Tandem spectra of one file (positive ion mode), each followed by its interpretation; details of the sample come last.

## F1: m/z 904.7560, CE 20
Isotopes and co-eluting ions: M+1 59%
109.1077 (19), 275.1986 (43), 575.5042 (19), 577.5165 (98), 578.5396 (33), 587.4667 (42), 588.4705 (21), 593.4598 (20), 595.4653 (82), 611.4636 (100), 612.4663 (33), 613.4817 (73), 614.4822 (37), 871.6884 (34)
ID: The ion is C55H102NO8+. This scan alone may not settle the call. Retention time: 377 s.

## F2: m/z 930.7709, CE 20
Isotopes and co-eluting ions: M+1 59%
277.2178 (33, C18H29O2+), 489.3567 (22, C30H49O5+), 491.3709 (23, C30H51O5+), 601.5160 (96, C39H69O4+), 602.5220 (37), 613.4814 (100, C39H65O5+), 614.4843 (44), 615.4968 (92, C39H67O5+), 616.5037 (32, C39H68O5+•), 771.6152 (52, C48H83O7+ (loss of C9H21NO)), 772.6184 (32, C48H84O7+•), 895.7329 (49), 896.7414 (34, C57H100O7+•), 930.7715 (30, C57H104NO8+ (precursor))
ID: Best ion formula, uncertain: C57H104NO8+. Retention time: 375 s.

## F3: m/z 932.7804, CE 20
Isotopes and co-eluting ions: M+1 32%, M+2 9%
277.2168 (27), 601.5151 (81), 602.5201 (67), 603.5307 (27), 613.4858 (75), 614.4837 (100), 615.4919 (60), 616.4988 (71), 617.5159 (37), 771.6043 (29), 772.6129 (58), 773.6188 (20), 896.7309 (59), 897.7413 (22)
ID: The ion is C57H104NO8+. What was isolated is the M+2 isotope of that ion. Retention time: 376 s.

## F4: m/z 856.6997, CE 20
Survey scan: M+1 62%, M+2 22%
135.1172 (4, C10H15+), 147.1150 (5), 149.1311 (2), 161.1335 (7), 215.1790 (4), 243.2141 (5), 257.2241 (3), 389.2645 (2), 397.3808 (100, C29H49+), 398.3851 (32), 399.3874 (3), 407.2772 (3), 557.4183 (2), 601.5184 (3)
ID: Tentatively CCCCCC=CCC=CCCCCCCCC(=O)OCC1OC(OC2CCC3(C)C(=CCC4C3CCC3(C)C(C(C)CCC(CC)C(C)C)CCC43)C2)C(O)C(O)C1O or a related isomer (C53H90O7, [M+NH4]+). Likely class: Steroids and steroid derivatives. Retention time: 373 s.
Possible structures for C53H90O7 [M+NH4]+ (probability): CCCCCC=CCC=CCCCCCCCC(=O)OCC1OC(OC2CCC3(C)C(=CCC4C3CCC3(C)C(C(C)CCC(CC)C(C)C)CCC43)C2)C(O)C(O)C1O 62%; CCCCCC=CCC=CCCCCCCCC(=O)OC1C(O)C(CO)OC(OC2CCC3(C)C(=CCC4C3CCC3(C)C(C(C)CCC(CC)C(C)C)CCC43)C2)C1O 9%; something else 29%

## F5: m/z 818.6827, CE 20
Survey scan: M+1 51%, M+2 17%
109.1028 (4), 135.1181 (8), 147.1162 (6, C11H15+), 161.1329 (6, C12H17+), 175.1403 (3), 193.1889 (3), 217.1957 (3), 243.2058 (6), 257.2293 (6), 383.2727 (4), 383.3652 (100, C28H47+), 384.3699 (33), 385.3725 (4), 401.2817 (5, C29H37O+)
ID: Tentatively CCCCCCCCCCCCCCCC(=O)OCC1OC(OC2CCC3(C)C(=CCC4C3CCC3(C)C(C(C)CCC(C)C(C)C)CCC43)C2)C(O)C(O)C1O or a related isomer (C50H88O7, [M+NH4]+). Likely class: Steroids and steroid derivatives. Retention time: 376 s.
Possible structures for C50H88O7 [M+NH4]+ (probability): CCCCCCCCCCCCCCCC(=O)OCC1OC(OC2CCC3(C)C(=CCC4C3CCC3(C)C(C(C)CCC(C)C(C)C)CCC43)C2)C(O)C(O)C1O 54%; something else 46%

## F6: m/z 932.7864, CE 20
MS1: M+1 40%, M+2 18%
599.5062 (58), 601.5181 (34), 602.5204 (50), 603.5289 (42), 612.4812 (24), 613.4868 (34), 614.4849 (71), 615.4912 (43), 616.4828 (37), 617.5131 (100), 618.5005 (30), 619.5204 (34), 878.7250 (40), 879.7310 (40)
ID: The ion is C57H106NO8+. This scan alone may not settle the call. Retention time: 379 s.

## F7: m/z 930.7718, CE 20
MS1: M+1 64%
277.2163 (39, C18H29O2+), 489.3586 (25, C30H49O5+), 491.3712 (22, C30H51O5+), 601.5164 (83, C39H69O4+), 602.5194 (34), 613.4803 (99, C39H65O5+), 614.4863 (43), 615.4934 (100), 616.4984 (41), 771.6105 (53, C48H83O7+ (loss of C9H21NO)), 772.6152 (27), 895.7369 (47, C57H99O7+ (loss of H2O + NH3)), 896.7388 (31, C56H98NO7+ (loss of CH6O)), 930.7694 (31, C57H104NO8+ (precursor))
ID: The ion is C57H104NO8+. Likely class: Glycerolipids. Retention time: 373 s.

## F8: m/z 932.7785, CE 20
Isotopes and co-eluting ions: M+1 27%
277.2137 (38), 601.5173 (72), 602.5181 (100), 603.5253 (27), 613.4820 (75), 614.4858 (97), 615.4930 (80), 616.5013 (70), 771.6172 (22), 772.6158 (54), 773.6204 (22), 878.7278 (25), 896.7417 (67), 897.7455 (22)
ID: The ion is C57H104NO8+. What was isolated is the M+2 isotope of that ion. Retention time: 375 s.

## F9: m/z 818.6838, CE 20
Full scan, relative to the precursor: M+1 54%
135.1153 (4), 147.1177 (8, C11H15+), 149.1283 (12), 151.1463 (3), 161.1324 (6, C12H17+), 187.1490 (3), 189.1726 (3), 243.2127 (5), 301.2843 (6), 383.2900 (3), 383.3668 (100, C28H47+), 384.3690 (34), 385.3747 (4), 401.2833 (4, C29H37O+)
ID: Likely CCCCCCCCCCCCCCCC(=O)OCC1OC(OC2CCC3(C)C(=CCC4C3CCC3(C)C(C(C)CCC(C)C(C)C)CCC43)C2)C(O)C(O)C1O or a close isomer (C50H88O7, [M+NH4]+). Likely class: Steroids and steroid derivatives. Retention time: 377 s.

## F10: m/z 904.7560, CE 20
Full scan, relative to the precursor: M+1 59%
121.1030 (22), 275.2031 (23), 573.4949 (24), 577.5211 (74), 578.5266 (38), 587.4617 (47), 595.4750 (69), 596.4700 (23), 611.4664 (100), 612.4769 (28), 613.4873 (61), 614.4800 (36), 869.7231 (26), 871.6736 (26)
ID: The ion is C55H102NO8+. This scan alone may not settle the call. Retention time: 378 s.

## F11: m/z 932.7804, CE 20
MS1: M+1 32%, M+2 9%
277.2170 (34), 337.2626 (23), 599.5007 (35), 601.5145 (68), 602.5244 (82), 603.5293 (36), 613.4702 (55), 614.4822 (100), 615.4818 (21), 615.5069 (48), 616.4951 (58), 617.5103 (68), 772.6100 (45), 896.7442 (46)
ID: Best ion formula, uncertain: C57H104NO8+. What was isolated is the M+2 isotope of that ion. Retention time: 377 s.

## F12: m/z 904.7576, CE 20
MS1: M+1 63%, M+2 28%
257.1889 (23, C18H25O+), 275.1993 (44, C18H27O2+), 277.2158 (23, C18H29O2+), 319.2601 (28), 575.5044 (65, C37H67O4+), 576.4924 (24), 577.5161 (71, C37H69O4+), 587.4563 (55, C36H61NO5+•), 588.4766 (26, C37H64O5+•), 589.4819 (32, C37H65O5+), 595.4634 (34), 611.4634 (62), 613.4823 (100), 614.4857 (40)
ID: Best ion formula, uncertain: C55H102NO8+. Retention time: 376 s.

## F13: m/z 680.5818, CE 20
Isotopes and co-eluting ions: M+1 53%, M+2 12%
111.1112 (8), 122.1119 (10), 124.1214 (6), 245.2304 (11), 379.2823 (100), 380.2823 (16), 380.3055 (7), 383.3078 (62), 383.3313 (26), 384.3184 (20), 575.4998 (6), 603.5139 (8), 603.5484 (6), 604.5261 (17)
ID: Best ion formula, uncertain: C41H78NO6+. This scan alone may not settle the call. Retention time: 375 s.

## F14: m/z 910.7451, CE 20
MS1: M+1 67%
243.2105 (7, C18H27+), 261.2222 (17, C18H29O+), 335.2603 (6), 595.4639 (35), 596.4634 (7), 597.4830 (42), 598.4728 (8), 598.4948 (12, C39H66O4+•), 599.4958 (15), 777.5958 (8), 875.7106 (100, C57H95O6+ (loss of H2O + NH3)), 876.7158 (77, C57H96O6+•), 877.6889 (9), 877.7281 (16)
ID: Best ion formula, uncertain: C57H100NO7+. Retention time: 378 s.

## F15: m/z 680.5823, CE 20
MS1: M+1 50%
109.0870 (29), 121.1019 (7, C9H13+), 133.1042 (5), 137.1297 (5), 263.2222 (18, C14H31O4+), 267.2694 (11, C18H35O+), 379.2822 (100, C23H39O4+), 380.2802 (25, C22H38NO4+), 380.2996 (14, C19H42NO6+), 381.2877 (20), 383.3102 (63), 384.3226 (9), 603.5244 (25, C38H69NO4+•), 605.5363 (5)
ID: Best ion formula, uncertain: C41H78NO6+. Retention time: 374 s.

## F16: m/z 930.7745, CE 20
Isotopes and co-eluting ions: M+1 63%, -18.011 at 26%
278.2199 (43), 599.5209 (33), 601.5233 (68), 603.5360 (62, C39H71O4+), 611.4642 (31), 613.4860 (100, C39H65O5+), 614.4884 (40), 615.4851 (31, C35H67O8+), 615.5088 (32), 616.4952 (34, C38H66NO5+), 617.5027 (75, C38H67NO5+•), 879.7364 (31, C56H97NO6+•), 895.7332 (68, C57H99O7+ (loss of H2O + NH3)), 897.7526 (31)
ID: Best ion formula, uncertain: C57H104NO8+. Retention time: 380 s.

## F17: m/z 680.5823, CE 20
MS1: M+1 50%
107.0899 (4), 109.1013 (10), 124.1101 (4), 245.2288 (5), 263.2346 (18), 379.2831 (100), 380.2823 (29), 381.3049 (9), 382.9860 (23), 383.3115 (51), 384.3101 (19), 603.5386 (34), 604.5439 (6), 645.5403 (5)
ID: Best ion formula, uncertain: C41H78NO6+. This scan alone may not settle the call. Retention time: 373 s.

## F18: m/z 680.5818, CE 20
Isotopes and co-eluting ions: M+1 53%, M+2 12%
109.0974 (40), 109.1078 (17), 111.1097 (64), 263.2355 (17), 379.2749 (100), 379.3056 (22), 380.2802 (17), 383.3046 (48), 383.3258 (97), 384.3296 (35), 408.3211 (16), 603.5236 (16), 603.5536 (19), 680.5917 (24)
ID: Best ion formula, uncertain: C41H78NO6+. Retention time: 376 s.

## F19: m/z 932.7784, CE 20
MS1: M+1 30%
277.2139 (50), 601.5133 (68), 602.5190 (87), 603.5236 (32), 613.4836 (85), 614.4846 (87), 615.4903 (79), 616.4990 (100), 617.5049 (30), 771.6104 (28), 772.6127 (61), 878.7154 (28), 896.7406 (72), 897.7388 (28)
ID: The ion is C57H104NO8+. What was isolated is the M+2 isotope of that ion. Retention time: 374 s.

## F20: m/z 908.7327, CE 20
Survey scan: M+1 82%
109.0979 (17), 121.1009 (14, C9H13+), 259.2070 (25, C18H27O+), 261.2235 (24), 264.2426 (15), 336.2550 (17, C20H34NO3+), 594.4495 (47, C38H60NO4+), 595.4609 (31, C38H61NO4+•), 596.4708 (16, C38H62NO4+), 597.4885 (65, C39H65O4+), 873.6890 (100), 874.6926 (37), 875.7145 (74), 876.6964 (21)
ID: Best ion formula, uncertain: C57H98NO7+. Retention time: 373 s.

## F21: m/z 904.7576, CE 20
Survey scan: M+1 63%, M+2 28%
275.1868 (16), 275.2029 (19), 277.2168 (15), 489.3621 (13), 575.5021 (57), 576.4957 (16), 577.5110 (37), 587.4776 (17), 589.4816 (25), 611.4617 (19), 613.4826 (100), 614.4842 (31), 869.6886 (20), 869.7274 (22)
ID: The ion is C55H102NO8+. This scan alone may not settle the call. Retention time: 375 s.

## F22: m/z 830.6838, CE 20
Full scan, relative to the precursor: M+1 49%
107.0806 (11), 149.1338 (10), 239.2356 (14, C16H31O+), 255.2044 (12), 255.2181 (13), 257.2665 (29), 297.2577 (38, C22H33+), 311.2764 (10), 383.2718 (11, C29H35+), 395.3666 (100, C29H47+), 395.3893 (10, C26H51O2+), 396.3770 (14, C29H48+•), 397.3739 (41), 401.2808 (18)
ID: Ion C51H92NO7+, likely [M+NH4]+ of C51H88O7; structure open. This scan alone may not settle the call. Retention time: 379 s.
Possible structures for C51H88O7 [M+NH4]+ (probability): CCCCCCC=CCCCCCCCC(=O)OCC1OC(OC2CCC3(C)C(=CCC4C3CCC3(C)C(C(C)CCC(CC)C(C)C)CCC43)C2)C(O)C(O)C1O 11%; CCCCCCCCC=CCCCCCC(=O)OCC1OC(OC2CCC3(C)C(=CCC4C3CCC3(C)C(C(C)CCC(CC)C(C)C)CCC43)C2)C(O)C(O)C1O 9%; cholesteryl 6-O-oleoyl-glucoside, CCCCCCCCC=CCCCCCCCC(=O)OCC1OC(OC2CCC3(C)C(=CCC4C3CCC3(C)C(C(C)CCCC(C)C)CCC43)C2)C(O)C(O)C1O 8%; 16:0-Glc-Stigmasterol, CCCCCCCCCCCCCCCC(=O)OCC1OC(OC2CCC3(C)C(=CCC4C3CCC3(C)C(C(C)C=CC(CC)C(C)C)CCC43)C2)C(O)C(O)C1O 3%; something else 69%

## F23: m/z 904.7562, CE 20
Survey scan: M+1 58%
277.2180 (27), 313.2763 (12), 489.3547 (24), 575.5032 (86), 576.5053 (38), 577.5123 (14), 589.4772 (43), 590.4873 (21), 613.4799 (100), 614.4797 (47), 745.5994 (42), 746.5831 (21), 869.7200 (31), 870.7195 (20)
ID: The ion is C55H102NO8+. Retention time: 372 s.

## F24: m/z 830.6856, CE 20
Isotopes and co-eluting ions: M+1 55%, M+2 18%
139.1534 (16), 149.1340 (10), 159.1124 (6), 161.1329 (17, C12H17+), 239.2379 (6, C16H31O+), 255.1903 (16), 255.2077 (18), 255.2225 (16), 269.2427 (7), 297.2591 (8, C22H33+), 383.2773 (8, C22H39O5+), 395.3662 (100, C29H47+), 396.3718 (17), 401.2885 (25, C22H41O6+)
ID: Ion C51H92NO7+, likely [M+NH4]+ of C51H88O7; structure open. Likely class: Steroids and steroid derivatives. Retention time: 378 s.
Possible structures for C51H88O7 [M+NH4]+ (probability): 16:0-Glc-Stigmasterol, CCCCCCCCCCCCCCCC(=O)OCC1OC(OC2CCC3(C)C(=CCC4C3CCC3(C)C(C(C)C=CC(CC)C(C)C)CCC43)C2)C(O)C(O)C1O 30%; Isofucosterol 3-O-[6-O-Hexadecanoyl-b-glucopyranoside], CC=C(CCC(C)C1CCC2C3CC=C4CC(OC5OC(COC(=O)CCCCCCCCCCCCCCC)C(O)C(O)C5O)CCC4(C)C3CCC12C)C(C)C 14%; cholesteryl 6-O-oleoyl-glucoside, CCCCCCCCC=CCCCCCCCC(=O)OCC1OC(OC2CCC3(C)C(=CCC4C3CCC3(C)C(C(C)CCCC(C)C)CCC43)C2)C(O)C(O)C1O 12%; CCCCCCCCCCCCCCCC(=O)OCC1OC(OC2CCC3(C)C(CC=C4C3CCC3(C)C4CCC3C(C)C=CC(CC)C(C)C)C2)C(O)C(O)C1O 6%; C=C(C)C(CC)CCC(C)C1CCC2C3CC=C4CC(OC5OC(COC(=O)CCCCCCCCCCCCCCC)C(O)C(O)C5O)CCC4(C)C3CCC12C 4%; something else 34%

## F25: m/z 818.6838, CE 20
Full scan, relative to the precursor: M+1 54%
109.0994 (5), 121.1051 (9), 147.1147 (7), 149.1335 (5, C11H17+), 161.1328 (9, C12H17+), 175.1371 (6), 178.1698 (4), 239.2382 (4, C16H31O+), 383.3349 (5), 383.3683 (100, C28H47+), 384.3529 (15), 384.3732 (23), 385.3699 (8), 401.2947 (5)
ID: Tentatively CCCCCCCCCCCCCCCC(=O)OCC1OC(OC2CCC3(C)C(=CCC4C3CCC3(C)C(C(C)CCC(C)C(C)C)CCC43)C2)C(O)C(O)C1O or a related isomer (C50H88O7, [M+NH4]+). Likely class: Steroids and steroid derivatives. Retention time: 377 s.
Possible structures for C50H88O7 [M+NH4]+ (probability): CCCCCCCCCCCCCCCC(=O)OCC1OC(OC2CCC3(C)C(=CCC4C3CCC3(C)C(C(C)CCC(C)C(C)C)CCC43)C2)C(O)C(O)C1O 52%; something else 48%

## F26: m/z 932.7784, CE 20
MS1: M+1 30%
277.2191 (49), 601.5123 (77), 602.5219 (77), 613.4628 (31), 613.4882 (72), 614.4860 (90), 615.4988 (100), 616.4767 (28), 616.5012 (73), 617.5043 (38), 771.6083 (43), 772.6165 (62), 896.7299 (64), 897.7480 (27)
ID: Best ion formula, uncertain: C57H104NO8+. What was isolated is the M+2 isotope of that ion. Retention time: 373 s.

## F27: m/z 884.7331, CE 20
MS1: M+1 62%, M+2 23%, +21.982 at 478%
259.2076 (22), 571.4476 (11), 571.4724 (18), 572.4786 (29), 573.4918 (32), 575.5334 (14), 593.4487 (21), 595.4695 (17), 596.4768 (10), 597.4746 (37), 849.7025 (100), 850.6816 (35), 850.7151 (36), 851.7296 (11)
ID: The ion is C55H98NO7+. This scan alone may not settle the call. Retention time: 379 s.

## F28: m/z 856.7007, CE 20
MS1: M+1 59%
109.1051 (6), 121.1105 (3), 135.1061 (3), 147.1165 (6, C11H15+), 149.1314 (5), 161.1330 (7, C12H17+), 189.1202 (3), 243.2051 (6), 315.3035 (3), 397.3818 (100, C29H49+), 398.3834 (31), 399.3763 (3), 559.4266 (5), 601.5264 (5)
ID: Tentatively CCCCCCC=CCC=CCCCCCCC(=O)OCC1OC(OC2CCC3(C)C(=CCC4C3CCC3(C)C(C(C)CCC(CC)C(C)C)CCC43)C2)C(O)C(O)C1O or a related isomer (C53H90O7, [M+NH4]+). Likely class: Steroids and steroid derivatives. This scan alone may not settle the call. Retention time: 375 s.
Possible structures for C53H90O7 [M+NH4]+ (probability): CCCCCCC=CCC=CCCCCCCC(=O)OCC1OC(OC2CCC3(C)C(=CCC4C3CCC3(C)C(C(C)CCC(CC)C(C)C)CCC43)C2)C(O)C(O)C1O 33%; CCCCCCC=CCC=CCCCCCCCC(=O)OCC1OC(OC2CCC3(C)C(=CCC4C3CCC3(C)C(C(C)CCC(C)C(C)C)CCC43)C2)C(O)C(O)C1O 6%; CCCCCC=CCC=CCCCCCCCC(=O)OC1C(O)C(CO)OC(OC2CCC3(C)C(=CCC4C3CCC3(C)C(C(C)CCC(CC)C(C)C)CCC43)C2)C1O 4%; something else 57%

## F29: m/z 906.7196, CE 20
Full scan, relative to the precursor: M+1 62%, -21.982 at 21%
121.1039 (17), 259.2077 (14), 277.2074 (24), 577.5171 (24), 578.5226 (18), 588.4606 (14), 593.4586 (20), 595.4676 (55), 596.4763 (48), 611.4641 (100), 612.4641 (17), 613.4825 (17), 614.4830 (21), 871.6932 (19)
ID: Best ion formula, uncertain: C57H96NO7+. This scan alone may not settle the call. Retention time: 379 s.

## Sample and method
Listed for the study as a whole: Oryza sativa, blank sample, Lactuca sativa var. capitata, Allium cepa
Instrument: Waters Xevo G2 Q-Tof
This injection: cultivar: Masshokutou; biomaterial provider: NARO Genebank; organism: Glycine max; bio material: MAFF:JP27603; tissue: seed
Dataset: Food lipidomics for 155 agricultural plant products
